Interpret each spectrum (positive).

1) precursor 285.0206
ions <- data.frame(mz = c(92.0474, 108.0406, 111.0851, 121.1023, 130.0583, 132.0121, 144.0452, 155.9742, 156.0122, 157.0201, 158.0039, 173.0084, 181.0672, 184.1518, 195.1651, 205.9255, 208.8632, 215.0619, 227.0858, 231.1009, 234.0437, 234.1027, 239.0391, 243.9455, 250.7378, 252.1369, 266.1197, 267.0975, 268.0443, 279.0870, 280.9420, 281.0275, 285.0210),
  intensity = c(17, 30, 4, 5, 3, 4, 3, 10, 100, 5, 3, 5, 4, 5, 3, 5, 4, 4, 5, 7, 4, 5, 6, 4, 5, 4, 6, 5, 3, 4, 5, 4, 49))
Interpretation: [M+H]+ of C10H9ClN4O2S; best candidate, uncertain: Sulfachloropyridazine, Nc1ccc(S(=O)(=O)Nc2ccc(Cl)nn2)cc1. RT = 2.6 min

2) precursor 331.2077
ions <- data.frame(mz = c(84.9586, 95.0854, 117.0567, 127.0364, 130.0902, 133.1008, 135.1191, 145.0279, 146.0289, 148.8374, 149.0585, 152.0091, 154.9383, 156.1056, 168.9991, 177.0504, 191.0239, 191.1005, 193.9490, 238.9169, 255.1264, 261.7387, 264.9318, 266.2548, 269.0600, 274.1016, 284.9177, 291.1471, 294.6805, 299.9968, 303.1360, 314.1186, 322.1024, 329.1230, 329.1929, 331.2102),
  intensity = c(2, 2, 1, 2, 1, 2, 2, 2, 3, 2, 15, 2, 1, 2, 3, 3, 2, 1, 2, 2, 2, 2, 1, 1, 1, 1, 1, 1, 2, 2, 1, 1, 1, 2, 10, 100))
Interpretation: Low-mass fragments fit 133.1008 C10H13+, 95.0854 C7H11+. RT = 3.2 min

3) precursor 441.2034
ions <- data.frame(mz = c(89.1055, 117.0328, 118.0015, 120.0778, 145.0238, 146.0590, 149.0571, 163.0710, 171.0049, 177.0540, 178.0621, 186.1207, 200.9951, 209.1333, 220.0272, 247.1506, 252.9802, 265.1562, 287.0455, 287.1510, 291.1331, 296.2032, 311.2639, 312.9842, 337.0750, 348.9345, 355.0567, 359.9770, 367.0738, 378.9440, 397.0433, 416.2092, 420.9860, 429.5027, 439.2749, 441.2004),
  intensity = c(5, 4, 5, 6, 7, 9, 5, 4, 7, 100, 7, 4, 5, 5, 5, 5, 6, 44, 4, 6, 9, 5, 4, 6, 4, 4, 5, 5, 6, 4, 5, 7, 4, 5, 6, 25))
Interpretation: [M+H]+ of C24H28N2O6; a weak lead is Diferuloyl putrescine, COc1cc(C=CC(=O)NCCCCNC(=O)C=Cc2ccc(O)c(OC)c2)ccc1O or something close to it. (p = 0.61). RT = 3.4 min.
Fragment ions: 441.2004 C24H29N2O6+ (precursor) | 291.1331 C15H19N2O4+ (C9H10O2 lost) | 177.0540 C10H9O3+ | 163.0710 C5H11N2O4+ | 146.0590 C9H8NO+ | 145.0238 C4H5N2O4+ | 117.0328 C8H5O+
Structure candidates for C24H28N2O6 [M+H]+, most likely first: 0.47 Diferuloyl putrescine, COc1cc(C=CC(=O)NCCCCNC(=O)C=Cc2ccc(O)c(OC)c2)ccc1O | 0.05 COc1ccc(C=CC(=O)NCCCCNC(=O)C=Cc2ccc(OC)c(O)c2)cc1O | 0.48 other

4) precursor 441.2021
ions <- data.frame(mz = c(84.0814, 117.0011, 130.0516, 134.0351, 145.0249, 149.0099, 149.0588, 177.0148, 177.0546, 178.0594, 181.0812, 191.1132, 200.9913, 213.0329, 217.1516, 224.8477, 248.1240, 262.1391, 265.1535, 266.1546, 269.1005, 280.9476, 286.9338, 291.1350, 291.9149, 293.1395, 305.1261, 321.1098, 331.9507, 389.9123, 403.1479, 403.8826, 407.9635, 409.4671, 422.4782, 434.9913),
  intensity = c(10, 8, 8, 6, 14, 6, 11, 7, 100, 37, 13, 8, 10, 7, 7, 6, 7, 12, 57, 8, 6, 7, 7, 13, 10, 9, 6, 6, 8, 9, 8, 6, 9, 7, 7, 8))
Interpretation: [M+H]+ of C24H28N2O6; probably Diferuloyl putrescine, COc1cc(C=CC(=O)NCCCCNC(=O)C=Cc2ccc(O)c(OC)c2)ccc1O or a near isomer. Likely class: Cinnamic acids and derivatives. (p = 0.76). RT = 3.4 min.
Fragment ions: 269.1005 C13H17O6+ (C11H12N2 lost) | 265.1535 C14H21N2O3+ (C10H8O3 lost) | 181.0812 C5H13N2O5+ | 177.0546 C10H9O3+ | 149.0588 C9H9O2+ | 145.0249 C4H5N2O4+ | 84.0814 C5H10N+
Structure candidates for C24H28N2O6 [M+H]+, most likely first: 0.47 Diferuloyl putrescine, COc1cc(C=CC(=O)NCCCCNC(=O)C=Cc2ccc(O)c(OC)c2)ccc1O | 0.12 COc1ccc(C=CC(=O)NCCCCNC(=O)C=Cc2ccc(OC)c(O)c2)cc1O | 0.41 other

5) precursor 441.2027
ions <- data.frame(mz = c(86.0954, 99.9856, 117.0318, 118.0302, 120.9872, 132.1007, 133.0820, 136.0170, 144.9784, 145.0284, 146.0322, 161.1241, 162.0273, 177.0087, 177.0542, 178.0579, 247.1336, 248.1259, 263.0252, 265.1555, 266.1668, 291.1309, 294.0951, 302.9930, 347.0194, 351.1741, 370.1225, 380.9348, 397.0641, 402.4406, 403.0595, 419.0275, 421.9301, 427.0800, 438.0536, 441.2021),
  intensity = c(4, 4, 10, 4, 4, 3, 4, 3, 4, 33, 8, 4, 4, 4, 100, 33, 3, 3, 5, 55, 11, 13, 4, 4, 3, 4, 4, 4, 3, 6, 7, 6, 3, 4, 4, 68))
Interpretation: [M+H]+ of C24H28N2O6; probably Diferuloyl putrescine, COc1cc(C=CC(=O)NCCCCNC(=O)C=Cc2ccc(O)c(OC)c2)ccc1O or a near isomer. (p = 0.76). RT = 3.5 min.
Fragment ions: 441.2021 C24H29N2O6+ (precursor) | 177.0542 C10H9O3+ | 145.0284 C9H5O2+
Structure candidates for C24H28N2O6 [M+H]+, most likely first: 0.47 Diferuloyl putrescine, COc1cc(C=CC(=O)NCCCCNC(=O)C=Cc2ccc(O)c(OC)c2)ccc1O | 0.14 COc1ccc(C=CC(=O)NCCCCNC(=O)C=Cc2ccc(OC)c(O)c2)cc1O | 0.39 other

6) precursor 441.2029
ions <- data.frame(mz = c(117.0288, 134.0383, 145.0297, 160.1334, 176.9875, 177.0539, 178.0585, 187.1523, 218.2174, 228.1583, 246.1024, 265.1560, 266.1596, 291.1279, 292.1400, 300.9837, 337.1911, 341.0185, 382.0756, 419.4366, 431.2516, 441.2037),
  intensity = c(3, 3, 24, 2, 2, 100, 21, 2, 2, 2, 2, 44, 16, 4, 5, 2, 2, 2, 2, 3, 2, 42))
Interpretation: Composition C24H29N2O6+; not identified further. A better scan would help confirm this. RT = 3.5 min

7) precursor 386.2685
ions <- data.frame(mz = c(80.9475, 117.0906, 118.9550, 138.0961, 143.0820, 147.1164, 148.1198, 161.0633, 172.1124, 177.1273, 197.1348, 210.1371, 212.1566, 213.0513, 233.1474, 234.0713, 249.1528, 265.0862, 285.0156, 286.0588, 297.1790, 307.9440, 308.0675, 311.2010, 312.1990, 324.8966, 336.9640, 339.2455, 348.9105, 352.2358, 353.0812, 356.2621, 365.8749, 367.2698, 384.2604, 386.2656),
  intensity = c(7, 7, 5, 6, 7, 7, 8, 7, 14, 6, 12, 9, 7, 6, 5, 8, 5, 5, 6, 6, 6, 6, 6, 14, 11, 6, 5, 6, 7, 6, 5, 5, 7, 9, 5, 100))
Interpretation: Ion formula probably C24H36NO3+. RT = 3.6 min

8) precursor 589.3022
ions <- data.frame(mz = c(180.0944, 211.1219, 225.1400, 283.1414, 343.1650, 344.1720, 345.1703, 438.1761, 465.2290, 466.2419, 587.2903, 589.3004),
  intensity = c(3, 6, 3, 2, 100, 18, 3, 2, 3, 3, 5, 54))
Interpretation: [M+H]+ of C33H40N4O6; best candidate, uncertain: C=CC1=C(C)C(CC2=NC(=Cc3[nH]c(CC4NC(=O)C(C)=C4CC)c(C)c3CCC(=O)O)C(CCC(=O)O)=C2C)NC1=O. Likely class: Tetrapyrroles and derivatives. (p = 0.57). RT = 3.6 min.
Fragment ions: 589.3004 C33H41N4O6+ (precursor) | 344.1720 C19H24N2O4+• | 343.1650 C19H23N2O4+ | 211.1219 C14H15N2+
Structure candidates for C33H40N4O6 [M+H]+, most likely first: 0.57 C=CC1=C(C)C(CC2=NC(=Cc3[nH]c(CC4NC(=O)C(C)=C4CC)c(C)c3CCC(=O)O)C(CCC(=O)O)=C2C)NC1=O | 0.43 other

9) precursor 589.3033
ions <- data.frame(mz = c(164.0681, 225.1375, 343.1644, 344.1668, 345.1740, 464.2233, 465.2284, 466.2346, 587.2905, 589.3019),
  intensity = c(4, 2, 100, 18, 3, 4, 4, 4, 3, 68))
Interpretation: [M+H]+ of C33H40N4O6; best candidate, uncertain: C=CC1=C(C)C(CC2=NC(=Cc3[nH]c(CC4NC(=O)C(C)=C4CC)c(C)c3CCC(=O)O)C(CCC(=O)O)=C2C)NC1=O. (p = 0.59). RT = 3.6 min.
Fragment ions: 589.3019 C33H41N4O6+ (precursor) | 343.1644 C19H23N2O4+
Structure candidates for C33H40N4O6 [M+H]+, most likely first: 0.59 C=CC1=C(C)C(CC2=NC(=Cc3[nH]c(CC4NC(=O)C(C)=C4CC)c(C)c3CCC(=O)O)C(CCC(=O)O)=C2C)NC1=O | 0.41 other

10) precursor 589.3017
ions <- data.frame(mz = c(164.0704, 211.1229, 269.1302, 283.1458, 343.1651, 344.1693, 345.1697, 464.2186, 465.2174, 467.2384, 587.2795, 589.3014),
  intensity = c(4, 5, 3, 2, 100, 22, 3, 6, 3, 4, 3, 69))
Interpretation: [M+H]+ of C33H40N4O6; best candidate, uncertain: C=CC1=C(C)C(CC2=NC(=Cc3[nH]c(CC4NC(=O)C(C)=C4CC)c(C)c3CCC(=O)O)C(CCC(=O)O)=C2C)NC1=O. (p = 0.59). RT = 3.6 min.
Fragment ions: 589.3014 C33H41N4O6+ (precursor) | 343.1651 C19H23N2O4+ | 211.1229 C14H15N2+ | 164.0704 C9H10NO2+
Structure candidates for C33H40N4O6 [M+H]+, most likely first: 0.59 C=CC1=C(C)C(CC2=NC(=Cc3[nH]c(CC4NC(=O)C(C)=C4CC)c(C)c3CCC(=O)O)C(CCC(=O)O)=C2C)NC1=O | 0.41 other

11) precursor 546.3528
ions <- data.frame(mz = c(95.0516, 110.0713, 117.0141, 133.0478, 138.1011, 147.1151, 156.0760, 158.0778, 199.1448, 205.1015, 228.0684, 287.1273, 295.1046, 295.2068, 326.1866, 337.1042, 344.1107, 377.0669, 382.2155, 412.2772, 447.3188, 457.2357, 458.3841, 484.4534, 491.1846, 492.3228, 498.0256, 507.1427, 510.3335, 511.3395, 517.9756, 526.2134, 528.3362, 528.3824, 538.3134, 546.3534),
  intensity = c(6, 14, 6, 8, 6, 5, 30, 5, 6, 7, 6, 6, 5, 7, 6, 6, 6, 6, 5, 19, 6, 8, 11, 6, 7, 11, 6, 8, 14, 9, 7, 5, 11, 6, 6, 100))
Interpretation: Composition C30H48N3O6+; not identified further. A better scan would help confirm this. RT = 3.7 min

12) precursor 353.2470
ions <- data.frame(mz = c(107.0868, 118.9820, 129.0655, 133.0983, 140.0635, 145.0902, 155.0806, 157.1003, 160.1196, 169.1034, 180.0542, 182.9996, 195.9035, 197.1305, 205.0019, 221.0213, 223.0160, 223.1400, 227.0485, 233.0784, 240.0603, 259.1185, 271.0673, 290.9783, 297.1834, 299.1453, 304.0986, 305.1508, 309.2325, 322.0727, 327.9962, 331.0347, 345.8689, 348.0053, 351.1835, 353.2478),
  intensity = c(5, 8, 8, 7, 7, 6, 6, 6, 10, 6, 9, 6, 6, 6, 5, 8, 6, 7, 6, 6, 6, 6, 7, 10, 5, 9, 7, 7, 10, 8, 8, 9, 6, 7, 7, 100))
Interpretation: Ion formula probably C24H33O2+. A better scan would help confirm this. RT = 3.7 min

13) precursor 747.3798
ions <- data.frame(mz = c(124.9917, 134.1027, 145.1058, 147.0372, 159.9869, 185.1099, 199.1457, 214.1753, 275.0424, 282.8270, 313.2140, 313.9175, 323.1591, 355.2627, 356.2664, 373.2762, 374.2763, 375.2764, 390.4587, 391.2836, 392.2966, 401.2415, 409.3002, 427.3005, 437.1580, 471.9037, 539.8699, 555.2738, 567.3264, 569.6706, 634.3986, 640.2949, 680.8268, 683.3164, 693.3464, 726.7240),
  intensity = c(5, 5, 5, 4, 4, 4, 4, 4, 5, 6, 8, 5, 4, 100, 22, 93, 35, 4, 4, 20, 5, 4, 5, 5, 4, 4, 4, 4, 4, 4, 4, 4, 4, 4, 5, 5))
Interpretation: Ion formula probably C36H59O16+. A better scan would help confirm this. RT = 3.9 min

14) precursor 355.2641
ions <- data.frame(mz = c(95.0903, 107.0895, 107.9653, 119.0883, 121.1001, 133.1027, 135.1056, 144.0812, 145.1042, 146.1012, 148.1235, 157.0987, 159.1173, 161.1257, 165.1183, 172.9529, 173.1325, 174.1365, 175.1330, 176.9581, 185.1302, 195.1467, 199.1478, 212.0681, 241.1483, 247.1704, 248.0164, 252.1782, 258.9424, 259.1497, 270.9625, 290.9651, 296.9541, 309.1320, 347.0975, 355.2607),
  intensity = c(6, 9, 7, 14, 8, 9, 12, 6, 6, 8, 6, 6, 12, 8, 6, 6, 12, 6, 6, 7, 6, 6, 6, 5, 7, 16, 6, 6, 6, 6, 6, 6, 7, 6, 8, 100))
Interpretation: Composition C24H35O2+; not identified further. A better scan would help confirm this. RT = 4.0 min

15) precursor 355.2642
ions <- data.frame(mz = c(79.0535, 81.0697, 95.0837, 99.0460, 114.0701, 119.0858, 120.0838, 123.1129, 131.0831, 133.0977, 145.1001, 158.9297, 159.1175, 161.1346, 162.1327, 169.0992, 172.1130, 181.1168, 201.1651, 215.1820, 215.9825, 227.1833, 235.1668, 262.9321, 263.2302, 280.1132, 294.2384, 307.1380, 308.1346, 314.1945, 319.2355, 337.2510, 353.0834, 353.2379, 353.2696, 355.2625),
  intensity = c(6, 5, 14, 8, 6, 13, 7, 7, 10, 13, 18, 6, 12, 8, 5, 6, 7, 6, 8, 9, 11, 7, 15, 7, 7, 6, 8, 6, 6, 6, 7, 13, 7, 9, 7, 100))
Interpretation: Ion formula probably C24H35O2+. RT = 4.0 min

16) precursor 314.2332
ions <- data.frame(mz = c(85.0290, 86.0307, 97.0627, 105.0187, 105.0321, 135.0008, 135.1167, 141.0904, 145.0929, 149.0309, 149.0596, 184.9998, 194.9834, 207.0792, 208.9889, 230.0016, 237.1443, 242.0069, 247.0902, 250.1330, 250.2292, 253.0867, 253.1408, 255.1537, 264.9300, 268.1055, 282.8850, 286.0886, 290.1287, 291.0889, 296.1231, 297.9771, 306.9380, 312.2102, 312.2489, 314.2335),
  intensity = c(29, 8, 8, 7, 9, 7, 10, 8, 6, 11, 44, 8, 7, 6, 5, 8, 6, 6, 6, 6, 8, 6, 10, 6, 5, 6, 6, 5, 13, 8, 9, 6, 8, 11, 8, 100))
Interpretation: Composition C17H32NO4+; not identified further. A better scan would help confirm this. RT = 4.0 min

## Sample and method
Organism: Homo sapiens
Acquired on: impact
Time: day 2
Method: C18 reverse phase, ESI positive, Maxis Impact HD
Material: feces
Clinical group: healthy
Extract: ethanol-water (9:1)
Title: Malawi Legume Study
